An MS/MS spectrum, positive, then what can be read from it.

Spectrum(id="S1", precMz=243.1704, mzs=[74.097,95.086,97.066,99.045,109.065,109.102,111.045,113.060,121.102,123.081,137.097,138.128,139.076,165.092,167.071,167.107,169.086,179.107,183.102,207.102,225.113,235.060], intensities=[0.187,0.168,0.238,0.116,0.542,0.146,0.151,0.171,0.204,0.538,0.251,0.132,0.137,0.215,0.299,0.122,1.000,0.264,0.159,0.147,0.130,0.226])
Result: Tentative formulas, best first: C12H23N2O3+, score 0.52. If right, neutral C12H22N2O3, [M+H]+. Assuming C12H23N2O3+: main product ions: 183.102 C10H15O3+, 179.107 C11H15O2+, 169.086 C9H13O3+, 167.107 C10H15O2+, 165.092 C10H13O2+, 139.076 C8H11O2+, 138.128 C9H16N+, 137.097 C9H13O+, 123.081 C8H11O+, 121.102 C9H13+, 113.060 C6H9O2+, 111.045 C6H7O2+, 109.102 C8H13+, 109.065 C7H9O+, 99.045 C5H7O2+, 97.066 C6H9O+, 95.086 C7H11+, 74.097 C4H12N+. It comes off at 634 s.

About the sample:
Source given for the study: environmental samples
Study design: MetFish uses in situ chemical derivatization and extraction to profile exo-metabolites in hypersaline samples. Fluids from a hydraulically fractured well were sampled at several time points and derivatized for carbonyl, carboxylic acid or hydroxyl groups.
Sample metadata: material: fracking fluid; method: amino acid targeted analysis
Data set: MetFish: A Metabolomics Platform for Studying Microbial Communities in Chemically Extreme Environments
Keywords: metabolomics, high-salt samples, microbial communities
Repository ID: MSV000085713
